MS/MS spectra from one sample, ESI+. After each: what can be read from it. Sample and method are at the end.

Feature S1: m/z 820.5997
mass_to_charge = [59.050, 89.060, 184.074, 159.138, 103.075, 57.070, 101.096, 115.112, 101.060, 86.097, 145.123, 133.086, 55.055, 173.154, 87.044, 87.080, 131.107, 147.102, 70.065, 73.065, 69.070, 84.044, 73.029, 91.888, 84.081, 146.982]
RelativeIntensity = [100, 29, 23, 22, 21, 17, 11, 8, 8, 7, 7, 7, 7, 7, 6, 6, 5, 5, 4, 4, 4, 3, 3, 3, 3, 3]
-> Best ion formula, uncertain: C40H86NO15+. Estimated probability 0.58. Elutes at 5.2 min.
Annotated peaks: 184.074 C9H12O4+• | 173.154 C10H21O2+ | 159.138 C9H19O2+ | 147.102 C7H15O3+ | 145.123 C8H17O2+ | 133.086 C6H13O3+ | 131.107 C7H15O2+ | 115.112 C7H15O+ | 103.075 C5H11O2+ | 101.096 C6H13O+ | 101.060 C5H9O2+ | 89.060 C4H9O2+ | 87.080 C5H11O+ | 87.044 C4H7O2+ | 59.050 C3H7O+ | 57.070 C4H9+ | 55.055 C4H7+

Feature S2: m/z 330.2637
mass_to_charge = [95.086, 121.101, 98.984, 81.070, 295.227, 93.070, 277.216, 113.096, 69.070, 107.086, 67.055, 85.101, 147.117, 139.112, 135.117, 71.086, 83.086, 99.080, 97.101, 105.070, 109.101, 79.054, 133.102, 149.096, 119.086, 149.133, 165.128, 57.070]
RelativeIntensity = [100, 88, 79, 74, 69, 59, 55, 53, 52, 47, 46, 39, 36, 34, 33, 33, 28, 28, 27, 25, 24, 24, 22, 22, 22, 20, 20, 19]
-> Tentatively CCCCCC1OC1CC1OC1CCCCCCCC(=O)O or a related isomer (C18H32O4, [M+NH4]+). Estimated probability 0.52. Elutes at 5.1 min.
Annotated peaks: 295.227 C18H31O3+ (loss of H2O + NH3) | 277.216 C18H29O2+ (loss of 2 H2O + NH3) | 165.128 C11H17O+ | 149.133 C11H17+ | 149.096 C10H13O+ | 147.117 C11H15+ | 139.112 C9H15O+ | 135.117 C10H15+ | 133.102 C10H13+ | 121.101 C9H13+ | 119.086 C9H11+ | 113.096 C7H13O+ | 109.101 C8H13+ | 107.086 C8H11+ | 105.070 C8H9+ | 99.080 C6H11O+ | 97.101 C7H13+ | 95.086 C7H11+ | 93.070 C7H9+ | 85.101 C6H13+ | 83.086 C6H11+ | 81.070 C6H9+ | 79.054 C6H7+ | 71.086 C5H11+ | 69.070 C5H9+ | 67.055 C5H7+ | 57.070 C4H9+
Candidates for C18H32O4 [M+NH4]+, with the chance of each: CCCCCC1OC1CC1OC1CCCCCCCC(=O)O, p=0.36 | not listed, p=0.64

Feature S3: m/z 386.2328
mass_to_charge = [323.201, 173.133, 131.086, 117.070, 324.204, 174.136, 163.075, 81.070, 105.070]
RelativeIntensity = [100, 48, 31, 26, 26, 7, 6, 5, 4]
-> Tentatively CC(C(=O)O)c1ccc(CCCCCc2ccc(C(C)C(=O)O)cc2)cc1 (C23H28O4, [M+NH4]+). Class: Prenol lipids. Estimated probability 0.54. Elutes at 5.0 min.
Annotated peaks: 323.201 C22H27O2+ (loss of CH5NO2) | 173.133 C13H17+ | 163.075 C10H11O2+ | 131.086 C10H11+ | 117.070 C9H9+ | 105.070 C8H9+ | 81.070 C6H9+
Candidates for C23H28O4 [M+NH4]+, with the chance of each: CC(C(=O)O)c1ccc(CCCCCc2ccc(C(C)C(=O)O)cc2)cc1, p=0.54 | 2-[4-[7-[4-(carboxymethyl)phenyl]heptyl]phenyl]acetic acid, O=C(O)Cc1ccc(CCCCCCCc2ccc(CC(=O)O)cc2)cc1, p=0.09 | CC(C(=O)O)c1ccc(CC(C)(C)Cc2ccc(C(C)C(=O)O)cc2)cc1, p=0.05 | not listed, p=0.32

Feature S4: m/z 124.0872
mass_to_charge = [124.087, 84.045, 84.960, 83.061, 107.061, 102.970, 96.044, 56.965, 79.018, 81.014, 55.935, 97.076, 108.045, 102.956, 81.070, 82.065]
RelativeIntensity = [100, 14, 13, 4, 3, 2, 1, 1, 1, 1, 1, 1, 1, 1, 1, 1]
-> Best ion formula, uncertain: C6H10N3+. This spectrum alone may not be enough to confirm it. Elutes at 5.2 min.

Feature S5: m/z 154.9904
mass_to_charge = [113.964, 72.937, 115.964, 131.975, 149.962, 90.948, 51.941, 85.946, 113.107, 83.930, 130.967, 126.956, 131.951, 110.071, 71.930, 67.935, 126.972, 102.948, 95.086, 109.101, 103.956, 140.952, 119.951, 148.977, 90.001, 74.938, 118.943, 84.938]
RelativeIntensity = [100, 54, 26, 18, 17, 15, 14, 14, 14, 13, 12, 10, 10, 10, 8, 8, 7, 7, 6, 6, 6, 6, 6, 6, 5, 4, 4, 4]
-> Reads as inorganic or metal-containing ion. Estimated probability 0.80. Elutes at 5.0 min.

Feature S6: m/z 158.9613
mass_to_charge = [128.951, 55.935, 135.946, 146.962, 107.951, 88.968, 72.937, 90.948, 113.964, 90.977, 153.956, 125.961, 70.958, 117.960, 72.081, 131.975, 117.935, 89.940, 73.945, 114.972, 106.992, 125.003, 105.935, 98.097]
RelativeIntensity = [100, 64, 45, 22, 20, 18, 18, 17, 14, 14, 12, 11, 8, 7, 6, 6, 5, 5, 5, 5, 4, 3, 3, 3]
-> Reads as inorganic or metal-containing ion. Estimated probability 0.80. Elutes at 5.3 min.

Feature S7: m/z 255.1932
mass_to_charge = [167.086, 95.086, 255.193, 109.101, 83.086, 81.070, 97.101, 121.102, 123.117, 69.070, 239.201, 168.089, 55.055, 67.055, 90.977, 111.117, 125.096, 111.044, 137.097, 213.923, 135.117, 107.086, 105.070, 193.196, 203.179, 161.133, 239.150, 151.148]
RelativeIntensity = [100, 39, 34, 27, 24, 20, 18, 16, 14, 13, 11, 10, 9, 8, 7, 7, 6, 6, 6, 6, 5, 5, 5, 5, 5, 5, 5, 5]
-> Ion C13H28NaO3+, likely [M+Na]+ of C13H28O3; structure open. Class: Organooxygen compounds. This ion alone may not settle the call. Estimated probability 0.93. Elutes at 5.0 min.
Annotated peaks: 255.193 C13H28NaO3+ precursor | 151.148 C11H19+ | 135.117 C10H15+ | 125.096 C8H13O+ | 123.117 C9H15+ | 121.102 C9H13+ | 111.117 C8H15+ | 109.101 C8H13+ | 107.086 C8H11+ | 97.101 C7H13+ | 95.086 C7H11+ | 83.086 C6H11+ | 81.070 C6H9+ | 69.070 C5H9+ | 67.055 C5H7+ | 55.055 C4H7+

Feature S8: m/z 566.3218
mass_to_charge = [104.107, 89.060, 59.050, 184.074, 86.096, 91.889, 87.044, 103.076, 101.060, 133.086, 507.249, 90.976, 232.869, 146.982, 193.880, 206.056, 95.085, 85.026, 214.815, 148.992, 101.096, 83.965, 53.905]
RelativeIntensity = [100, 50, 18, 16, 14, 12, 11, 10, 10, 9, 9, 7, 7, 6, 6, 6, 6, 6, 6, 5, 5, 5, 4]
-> A weak lead: LPC 20:4, C28H50NO7P, [M+Na]+. Estimated probability 0.59. Elutes at 5.1 min.
Annotated peaks: 507.249 C25H41NaO7P+ (loss of C3H9N) | 206.056 C5H14NNaO4P+ | 146.982 C2H5NaO4P+ | 104.107 C5H14NO+ | 103.076 C5H11O2+ | 101.096 C6H13O+ | 101.060 C5H9O2+ | 95.085 C7H11+ | 87.044 C4H7O2+ | 86.096 C5H12N+ | 85.026 C2H6NaO2+ | 59.050 C3H7O+

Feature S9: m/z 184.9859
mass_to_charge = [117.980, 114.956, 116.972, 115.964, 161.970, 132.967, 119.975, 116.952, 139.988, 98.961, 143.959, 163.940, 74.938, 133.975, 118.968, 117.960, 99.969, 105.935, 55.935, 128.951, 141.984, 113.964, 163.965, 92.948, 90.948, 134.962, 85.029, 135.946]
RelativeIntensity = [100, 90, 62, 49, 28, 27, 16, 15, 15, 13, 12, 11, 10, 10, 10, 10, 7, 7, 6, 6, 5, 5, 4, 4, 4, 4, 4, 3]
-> Reads as inorganic or metal-containing ion. Estimated probability 0.80. Elutes at 5.3 min.

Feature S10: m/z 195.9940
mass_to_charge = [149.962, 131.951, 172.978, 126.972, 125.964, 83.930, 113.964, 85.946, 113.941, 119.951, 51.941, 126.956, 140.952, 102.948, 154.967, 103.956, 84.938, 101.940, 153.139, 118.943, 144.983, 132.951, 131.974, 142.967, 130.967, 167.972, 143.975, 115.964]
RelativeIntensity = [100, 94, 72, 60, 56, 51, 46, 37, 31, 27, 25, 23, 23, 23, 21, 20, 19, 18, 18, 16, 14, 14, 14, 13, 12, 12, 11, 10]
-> Reads as inorganic or metal-containing ion. Estimated probability 0.80. Elutes at 5.1 min.

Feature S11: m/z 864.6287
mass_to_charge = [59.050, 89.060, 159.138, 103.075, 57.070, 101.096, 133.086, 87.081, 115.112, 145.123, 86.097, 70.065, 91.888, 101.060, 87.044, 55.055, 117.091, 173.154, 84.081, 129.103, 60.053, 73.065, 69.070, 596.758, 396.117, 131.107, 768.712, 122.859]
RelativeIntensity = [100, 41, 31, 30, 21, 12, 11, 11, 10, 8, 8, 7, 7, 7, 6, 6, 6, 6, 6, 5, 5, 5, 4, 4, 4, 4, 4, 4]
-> By mass alone: 173.154 C10H21O2+, 159.138 C9H19O2+, 145.123 C8H17O2+, 133.086 C6H13O3+, 129.103 C6H13N2O+, 117.091 C6H13O2+, 115.112 C7H15O+, 103.075 C5H11O2+, 101.096 C6H13O+, 101.060 C5H9O2+, 89.060 C4H9O2+, 87.081 C5H11O+, 87.044 C4H7O2+, 86.097 C5H12N+, 84.081 C5H10N+, 70.065 C4H8N+, 59.050 C3H7O+, 57.070 C4H9+, 55.055 C4H7+. Elutes at 5.1 min.

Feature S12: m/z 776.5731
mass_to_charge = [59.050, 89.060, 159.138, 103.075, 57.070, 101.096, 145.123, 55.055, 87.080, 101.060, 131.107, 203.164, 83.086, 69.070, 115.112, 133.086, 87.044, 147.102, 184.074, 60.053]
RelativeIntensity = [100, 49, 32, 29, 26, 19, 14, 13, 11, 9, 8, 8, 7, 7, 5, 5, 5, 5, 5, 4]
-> Ion C38H82NO14+, likely [M+NH4]+ of C38H78O14; structure open. Estimated probability 0.79. Elutes at 5.2 min.
Annotated peaks: 203.164 C11H23O3+ | 159.138 C9H19O2+ | 147.102 C7H15O3+ | 145.123 C8H17O2+ | 133.086 C6H13O3+ | 131.107 C7H15O2+ | 115.112 C7H15O+ | 103.075 C5H11O2+ | 101.096 C6H13O+ | 101.060 C5H9O2+ | 89.060 C4H9O2+ | 87.080 C5H11O+ | 87.044 C4H7O2+ | 83.086 C6H11+ | 69.070 C5H9+ | 59.050 C3H7O+ | 57.070 C4H9+ | 55.055 C4H7+

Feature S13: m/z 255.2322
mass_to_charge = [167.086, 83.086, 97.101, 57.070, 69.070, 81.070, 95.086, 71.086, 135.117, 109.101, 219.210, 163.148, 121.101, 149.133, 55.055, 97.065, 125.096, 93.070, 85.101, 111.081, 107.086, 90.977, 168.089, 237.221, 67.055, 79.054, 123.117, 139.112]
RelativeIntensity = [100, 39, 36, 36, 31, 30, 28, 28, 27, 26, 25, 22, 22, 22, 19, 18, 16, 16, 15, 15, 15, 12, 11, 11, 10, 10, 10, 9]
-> Composition C16H31O2+; not identified further. Estimated probability 1.00. Elutes at 5.2 min.
Annotated peaks: 237.221 C16H29O+ (loss of H2O) | 219.210 C16H27+ (loss of 2 H2O) | 139.112 C9H15O+ | 135.117 C10H15+ | 125.096 C8H13O+ | 123.117 C9H15+ | 121.101 C9H13+ | 111.081 C7H11O+ | 109.101 C8H13+ | 107.086 C8H11+ | 97.101 C7H13+ | 97.065 C6H9O+ | 95.086 C7H11+ | 93.070 C7H9+ | 85.101 C6H13+ | 83.086 C6H11+ | 81.070 C6H9+ | 79.054 C6H7+ | 71.086 C5H11+ | 69.070 C5H9+ | 67.055 C5H7+ | 57.070 C4H9+ | 55.055 C4H7+

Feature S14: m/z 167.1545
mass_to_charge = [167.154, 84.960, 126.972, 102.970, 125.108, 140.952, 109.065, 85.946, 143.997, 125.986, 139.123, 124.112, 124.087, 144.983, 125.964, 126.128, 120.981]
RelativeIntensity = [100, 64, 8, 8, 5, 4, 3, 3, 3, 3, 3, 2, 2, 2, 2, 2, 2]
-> Best ion formula, uncertain: C10H19N2+. This spectrum alone may not be enough to confirm it. Elutes at 5.1 min.

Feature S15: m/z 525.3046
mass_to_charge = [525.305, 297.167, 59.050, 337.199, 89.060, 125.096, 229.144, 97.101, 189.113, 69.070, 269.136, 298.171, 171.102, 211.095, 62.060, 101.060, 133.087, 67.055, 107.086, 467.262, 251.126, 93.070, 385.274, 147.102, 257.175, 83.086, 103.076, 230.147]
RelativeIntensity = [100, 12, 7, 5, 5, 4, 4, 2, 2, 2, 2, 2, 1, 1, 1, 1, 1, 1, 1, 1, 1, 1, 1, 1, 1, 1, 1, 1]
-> Best ion formula, uncertain: C26H46NaO9+. This ion alone may not settle the call. Estimated probability 0.72. Elutes at 5.1 min.
Annotated peaks: 525.305 C26H46NaO9+ precursor | 467.262 C23H40NaO8+ (loss of C3H6O) | 385.274 C25H37O3+ | 337.199 C17H30NaO5+ | 297.167 C14H26NaO5+ | 269.136 C12H22NaO5+ | 257.175 C14H25O4+ | 251.126 C12H20NaO4+ | 229.144 C12H21O4+ | 211.095 C9H16NaO4+ | 189.113 C9H17O4+ | 171.102 C9H15O3+ | 147.102 C7H15O3+ | 133.087 C6H13O3+ | 125.096 C8H13O+ | 107.086 C8H11+ | 103.076 C5H11O2+ | 101.060 C5H9O2+ | 97.101 C7H13+ | 93.070 C7H9+ | 89.060 C4H9O2+ | 83.086 C6H11+ | 69.070 C5H9+ | 67.055 C5H7+ | 59.050 C3H7O+

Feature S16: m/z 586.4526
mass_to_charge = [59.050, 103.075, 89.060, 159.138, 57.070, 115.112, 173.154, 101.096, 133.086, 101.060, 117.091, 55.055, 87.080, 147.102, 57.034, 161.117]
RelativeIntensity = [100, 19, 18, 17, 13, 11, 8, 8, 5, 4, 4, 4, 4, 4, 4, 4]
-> Ion C29H64NO10+, likely [M+NH4]+ of C29H60O10; structure open. Class: Organooxygen compounds. Estimated probability 0.90. Elutes at 5.2 min.
Annotated peaks: 173.154 C10H21O2+ | 159.138 C9H19O2+ | 147.102 C7H15O3+ | 133.086 C6H13O3+ | 117.091 C6H13O2+ | 115.112 C7H15O+ | 103.075 C5H11O2+ | 101.096 C6H13O+ | 101.060 C5H9O2+ | 89.060 C4H9O2+ | 87.080 C5H11O+ | 59.050 C3H7O+ | 57.070 C4H9+ | 55.055 C4H7+

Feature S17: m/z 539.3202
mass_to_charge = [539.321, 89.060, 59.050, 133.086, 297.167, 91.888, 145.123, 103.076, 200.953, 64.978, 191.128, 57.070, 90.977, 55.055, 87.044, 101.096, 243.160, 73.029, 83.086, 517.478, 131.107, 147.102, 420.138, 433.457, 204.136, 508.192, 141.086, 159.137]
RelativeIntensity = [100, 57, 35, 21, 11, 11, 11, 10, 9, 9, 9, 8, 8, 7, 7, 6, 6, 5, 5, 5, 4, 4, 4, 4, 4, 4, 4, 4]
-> By mass alone: 147.102 C7H15O3+, 145.123 C8H17O2+, 133.086 C6H13O3+, 103.076 C5H11O2+, 101.096 C6H13O+, 89.060 C4H9O2+, 87.044 C4H7O2+, 83.086 C6H11+, 73.029 C3H5O2+, 59.050 C3H7O+, 57.070 C4H9+. Elutes at 5.3 min.

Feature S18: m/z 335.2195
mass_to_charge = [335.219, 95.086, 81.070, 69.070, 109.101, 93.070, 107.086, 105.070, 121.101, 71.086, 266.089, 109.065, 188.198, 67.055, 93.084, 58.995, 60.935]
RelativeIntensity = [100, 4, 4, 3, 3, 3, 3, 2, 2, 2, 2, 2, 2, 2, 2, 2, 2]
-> Ion C18H32NaO4+, likely [M+Na]+ of C18H32O4; structure open. A better scan would help confirm this. Estimated probability 0.91. Elutes at 5.0 min.
Annotated peaks: 335.219 C18H32NaO4+ precursor | 121.101 C9H13+ | 109.101 C8H13+ | 109.065 C7H9O+ | 107.086 C8H11+ | 105.070 C8H9+ | 95.086 C7H11+ | 93.070 C7H9+ | 81.070 C6H9+ | 71.086 C5H11+ | 69.070 C5H9+ | 67.055 C5H7+

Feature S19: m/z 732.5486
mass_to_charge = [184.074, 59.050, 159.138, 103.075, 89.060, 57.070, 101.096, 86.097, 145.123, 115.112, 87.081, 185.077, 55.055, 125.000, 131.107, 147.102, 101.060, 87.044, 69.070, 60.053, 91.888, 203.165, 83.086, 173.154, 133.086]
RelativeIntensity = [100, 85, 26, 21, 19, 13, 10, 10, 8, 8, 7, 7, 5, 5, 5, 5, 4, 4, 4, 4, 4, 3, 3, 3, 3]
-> By mass alone: 159.138 C9H19O2+, 145.123 C8H17O2+, 115.112 C7H15O+, 103.075 C5H11O2+, 101.096 C6H13O+, 89.060 C4H9O2+, 87.081 C5H11O+, 86.097 C5H12N+, 59.050 C3H7O+, 57.070 C4H9+. Elutes at 5.3 min.

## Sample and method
Source: Homo sapiens
Mass spectrometer: Q Exactive
Study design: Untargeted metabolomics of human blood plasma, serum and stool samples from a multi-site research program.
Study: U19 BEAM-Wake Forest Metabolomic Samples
Tags: Serum, Plasma, Fecal
Repository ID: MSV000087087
